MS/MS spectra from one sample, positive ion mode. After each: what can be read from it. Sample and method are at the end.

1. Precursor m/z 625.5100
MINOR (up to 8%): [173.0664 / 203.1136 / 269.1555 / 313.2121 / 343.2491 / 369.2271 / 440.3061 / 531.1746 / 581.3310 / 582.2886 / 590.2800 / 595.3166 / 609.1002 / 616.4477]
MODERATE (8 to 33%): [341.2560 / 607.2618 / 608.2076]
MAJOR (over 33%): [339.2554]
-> Tentative composition C39H70NaO4+. Another ion of the same compound would help confirm this. RT 587 s.

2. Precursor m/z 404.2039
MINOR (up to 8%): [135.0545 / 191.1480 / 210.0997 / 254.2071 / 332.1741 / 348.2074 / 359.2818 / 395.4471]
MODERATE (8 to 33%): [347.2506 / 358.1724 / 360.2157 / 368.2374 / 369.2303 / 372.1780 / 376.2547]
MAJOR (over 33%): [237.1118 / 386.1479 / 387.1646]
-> Tentative composition C22H30NO6+. This scan alone may not settle the call. RT 576 s.

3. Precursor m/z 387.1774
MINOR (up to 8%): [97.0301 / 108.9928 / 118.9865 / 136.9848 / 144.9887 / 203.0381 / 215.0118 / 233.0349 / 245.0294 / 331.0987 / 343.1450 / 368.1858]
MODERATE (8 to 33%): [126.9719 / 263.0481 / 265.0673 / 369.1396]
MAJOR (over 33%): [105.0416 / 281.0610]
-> Tentative composition C22H27O6+. This scan alone may not settle the call. Much of the strong signal is not assigned to this ion. RT 565 s.

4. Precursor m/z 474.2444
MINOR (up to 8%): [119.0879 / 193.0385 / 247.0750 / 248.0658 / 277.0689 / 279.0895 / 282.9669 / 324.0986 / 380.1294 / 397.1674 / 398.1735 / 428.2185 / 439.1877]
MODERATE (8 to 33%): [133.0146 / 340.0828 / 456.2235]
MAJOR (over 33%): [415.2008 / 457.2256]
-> Tentative composition C26H36NO7+. This scan alone may not settle the call. RT 690 s.

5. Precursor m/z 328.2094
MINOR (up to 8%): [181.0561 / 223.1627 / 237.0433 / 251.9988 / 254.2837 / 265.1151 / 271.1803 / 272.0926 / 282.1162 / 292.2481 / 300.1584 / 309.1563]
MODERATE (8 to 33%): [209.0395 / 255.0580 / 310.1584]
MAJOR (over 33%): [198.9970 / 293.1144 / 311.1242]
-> Tentative composition C17H30NO5+. This scan alone may not settle the call. Much of the strong signal is not assigned to this ion. RT 615 s.

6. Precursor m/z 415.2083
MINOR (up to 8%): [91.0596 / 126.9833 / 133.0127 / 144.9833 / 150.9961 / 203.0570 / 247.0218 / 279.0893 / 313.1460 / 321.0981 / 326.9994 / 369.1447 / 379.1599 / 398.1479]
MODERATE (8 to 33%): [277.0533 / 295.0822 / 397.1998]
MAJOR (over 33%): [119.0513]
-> Tentative composition C24H31O6+. This scan alone may not settle the call. Much of the strong signal is not assigned to this ion. RT 589 s.

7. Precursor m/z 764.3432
MINOR (up to 8%): [133.0636 [C9H9O+] / 141.0526 / 161.0951 / 209.1151 [C12H17O3+] / 233.1001 [C10H17O6+] / 305.1515 [C21H21O2+] / 332.9505 / 333.7116 / 349.1596 / 714.0240]
MODERATE (8 to 33%): [101.0226 [C4H5O3+] / 135.0791 [C9H11O+] / 159.0639 [C7H11O4+] / 175.0586 [C7H11O5+] / 184.0718 [C9H12O4+•] / 191.1048 [C12H15O2+]]
MAJOR (over 33%): [113.0588 [C6H9O2+] / 173.0945 [C12H13O+]]
-> C38H54NO15+; most likely C38H50O15 as [M+NH4]+. No structure assigned. Estimated probability 0.73. RT 572 s.

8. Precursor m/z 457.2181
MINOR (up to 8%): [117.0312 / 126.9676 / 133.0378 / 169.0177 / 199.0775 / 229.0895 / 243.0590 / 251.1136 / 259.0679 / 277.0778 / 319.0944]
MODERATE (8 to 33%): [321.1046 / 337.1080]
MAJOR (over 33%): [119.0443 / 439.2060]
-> Tentative composition C26H33O7+. Another ion of the same compound would help confirm this. Much of the strong signal is not assigned to this ion. RT 684 s.

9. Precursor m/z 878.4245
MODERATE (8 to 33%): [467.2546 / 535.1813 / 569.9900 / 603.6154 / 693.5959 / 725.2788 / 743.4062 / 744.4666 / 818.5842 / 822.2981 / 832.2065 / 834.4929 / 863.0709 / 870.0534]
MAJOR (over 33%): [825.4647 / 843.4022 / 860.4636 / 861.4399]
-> Tentative composition C48H64NO14+. Another ion of the same compound would help confirm this. RT 603 s.

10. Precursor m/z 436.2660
MINOR (up to 8%): [107.0480 / 108.0435 / 251.1624 / 269.1261 / 400.3183 / 401.2962 / 402.3023]
MODERATE (8 to 33%): [135.0793 [C9H11O+]]
MAJOR (over 33%): [209.1155 [C12H17O3+]]
-> [M+NH4]+ of C24H34O6, probably CC(C)OCC(O)COc1ccc(C(C)(C)c2ccc(OCC(O)CO)cc2)cc1. Estimated probability 0.78. RT 571 s.
Candidates for C24H34O6 [M+NH4]+, with the chance of each: CC(C)OCC(O)COc1ccc(C(C)(C)c2ccc(OCC(O)CO)cc2)cc1 (78%); not listed (22%)

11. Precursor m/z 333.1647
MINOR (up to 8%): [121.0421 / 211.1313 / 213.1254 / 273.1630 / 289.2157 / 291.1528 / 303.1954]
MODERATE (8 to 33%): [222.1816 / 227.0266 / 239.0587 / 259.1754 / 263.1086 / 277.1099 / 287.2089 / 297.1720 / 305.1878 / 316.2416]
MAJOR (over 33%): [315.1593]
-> Tentative composition C17H26NaO5+. This scan alone may not settle the call. RT 574 s.

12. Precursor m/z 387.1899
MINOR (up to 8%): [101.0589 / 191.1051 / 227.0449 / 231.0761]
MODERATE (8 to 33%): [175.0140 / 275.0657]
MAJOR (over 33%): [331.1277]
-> Mass differences fit C4H8 to 331.1277. Formula candidates: C19H32O6P+ 0.55; C24H28NaO3+ 0.09. The first would be C19H31O6P as [M+H]+. If C19H32O6P+: assigned ions: 331.1277 C15H24O6P+, 275.0657 C11H16O6P+, 231.0761 C10H16O4P+, 175.0140 C6H8O4P+. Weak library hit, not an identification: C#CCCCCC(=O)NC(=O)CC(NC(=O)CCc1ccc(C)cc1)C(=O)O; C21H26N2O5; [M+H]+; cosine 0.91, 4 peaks. RT 677 s.

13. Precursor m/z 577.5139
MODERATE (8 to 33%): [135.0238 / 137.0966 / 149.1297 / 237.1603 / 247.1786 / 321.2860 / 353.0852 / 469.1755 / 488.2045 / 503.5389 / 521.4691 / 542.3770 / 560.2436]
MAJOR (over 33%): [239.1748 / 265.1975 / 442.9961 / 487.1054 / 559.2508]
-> The ion is C37H69O4+. This scan alone may not settle the call. RT 604 s.

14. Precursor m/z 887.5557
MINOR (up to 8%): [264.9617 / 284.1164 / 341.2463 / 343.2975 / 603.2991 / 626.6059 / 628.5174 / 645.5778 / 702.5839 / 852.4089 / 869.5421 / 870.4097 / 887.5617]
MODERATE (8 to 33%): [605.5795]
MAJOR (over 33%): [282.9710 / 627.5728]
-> Tentative composition C47H84O13P+. This scan alone may not settle the call. RT 679 s.

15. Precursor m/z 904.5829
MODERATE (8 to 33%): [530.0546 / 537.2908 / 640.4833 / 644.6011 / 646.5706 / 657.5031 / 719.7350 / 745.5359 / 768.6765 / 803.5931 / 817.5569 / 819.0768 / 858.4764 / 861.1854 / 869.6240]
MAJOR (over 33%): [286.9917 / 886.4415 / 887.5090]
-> Tentative composition C47H87NO13P+. Much of the strong signal is not assigned to this ion. RT 591 s.

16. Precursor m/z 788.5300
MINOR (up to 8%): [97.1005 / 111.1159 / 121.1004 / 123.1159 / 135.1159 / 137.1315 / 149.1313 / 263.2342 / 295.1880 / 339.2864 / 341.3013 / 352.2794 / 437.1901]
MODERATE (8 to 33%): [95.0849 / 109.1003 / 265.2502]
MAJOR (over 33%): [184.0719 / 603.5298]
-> Low-mass fragments fit 135.1159 C10H15+, 123.1159 C9H15+, 121.1004 C9H13+, 109.1003 C8H13+, 97.1005 C7H13+, 95.0849 C7H11+. Formula: undetermined. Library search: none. RT 653 s.

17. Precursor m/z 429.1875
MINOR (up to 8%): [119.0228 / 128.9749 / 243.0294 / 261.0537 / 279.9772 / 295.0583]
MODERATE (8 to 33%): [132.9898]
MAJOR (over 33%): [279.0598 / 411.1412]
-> Tentative composition C24H29O7+. This scan alone may not settle the call. Much of the strong signal is not assigned to this ion. RT 570 s.

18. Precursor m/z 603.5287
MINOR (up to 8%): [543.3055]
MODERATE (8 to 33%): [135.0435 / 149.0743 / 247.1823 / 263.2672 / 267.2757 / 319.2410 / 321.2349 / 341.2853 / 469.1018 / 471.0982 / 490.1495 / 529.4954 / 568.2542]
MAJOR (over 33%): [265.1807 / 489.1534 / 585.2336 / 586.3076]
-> Tentative composition C39H71O4+. RT 609 s.

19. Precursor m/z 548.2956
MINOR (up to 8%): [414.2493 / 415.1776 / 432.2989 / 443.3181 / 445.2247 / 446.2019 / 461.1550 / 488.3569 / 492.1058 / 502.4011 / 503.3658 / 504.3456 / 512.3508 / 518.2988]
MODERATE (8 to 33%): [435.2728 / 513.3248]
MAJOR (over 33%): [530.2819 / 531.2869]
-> Tentative composition C33H42NO6+. This scan alone may not settle the call. Much of the strong signal is not assigned to this ion. RT 640 s.

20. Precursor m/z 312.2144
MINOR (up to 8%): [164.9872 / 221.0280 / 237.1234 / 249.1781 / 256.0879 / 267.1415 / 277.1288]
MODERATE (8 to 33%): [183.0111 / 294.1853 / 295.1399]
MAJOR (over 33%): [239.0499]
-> The ion is C17H30NO4+. This scan alone may not settle the call. Much of the strong signal is not assigned to this ion. RT 624 s.

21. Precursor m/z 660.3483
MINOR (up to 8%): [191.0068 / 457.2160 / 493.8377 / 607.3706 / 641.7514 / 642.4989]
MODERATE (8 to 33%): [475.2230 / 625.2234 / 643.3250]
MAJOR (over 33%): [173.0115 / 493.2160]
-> The ion is C39H50NO8+. This scan alone may not settle the call. Much of the strong signal is not assigned to this ion. RT 697 s.

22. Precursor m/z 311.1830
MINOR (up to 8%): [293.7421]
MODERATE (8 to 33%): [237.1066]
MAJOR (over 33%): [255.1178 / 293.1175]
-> Tentative composition C17H27O5+. This scan alone may not settle the call. Much of the strong signal is not assigned to this ion. RT 564 s.

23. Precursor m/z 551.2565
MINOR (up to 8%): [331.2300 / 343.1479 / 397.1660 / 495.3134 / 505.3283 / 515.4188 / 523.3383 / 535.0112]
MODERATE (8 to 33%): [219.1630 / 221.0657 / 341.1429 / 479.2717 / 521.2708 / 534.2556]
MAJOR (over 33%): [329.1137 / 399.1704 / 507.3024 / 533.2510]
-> Tentative composition C30H40NaO8+. RT 678 s.

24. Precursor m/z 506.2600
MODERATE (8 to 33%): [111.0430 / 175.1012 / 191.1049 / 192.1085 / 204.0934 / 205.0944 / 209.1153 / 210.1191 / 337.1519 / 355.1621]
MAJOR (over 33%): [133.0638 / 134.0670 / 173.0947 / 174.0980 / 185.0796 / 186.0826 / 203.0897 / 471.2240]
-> Mass differences fit H2O + NH3 to 471.2240. Low-mass fragments fit 111.0430 C6H7O2+. Formula: undetermined. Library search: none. RT 565 s.

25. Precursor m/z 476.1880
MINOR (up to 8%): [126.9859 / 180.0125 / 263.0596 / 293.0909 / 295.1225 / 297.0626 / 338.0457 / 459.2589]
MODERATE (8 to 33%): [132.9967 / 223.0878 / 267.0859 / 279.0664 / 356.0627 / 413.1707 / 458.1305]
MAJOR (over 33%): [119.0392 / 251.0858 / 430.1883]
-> Tentative composition C24H30NO9+. This scan alone may not settle the call. RT 618 s.

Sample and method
Source: Homo sapiens
Instrument: LTQ Orbitrap Velos
Preparation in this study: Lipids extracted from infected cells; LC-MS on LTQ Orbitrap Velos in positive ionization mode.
This injection: dose: MOI 5; treatment: icSARS-CoV delta ORF6 mutant infection; material: cells; strain: 2B4; method: lipidomics, positive ionization, LTQ Orbitrap Velos; time: 60 h post-infection
Study: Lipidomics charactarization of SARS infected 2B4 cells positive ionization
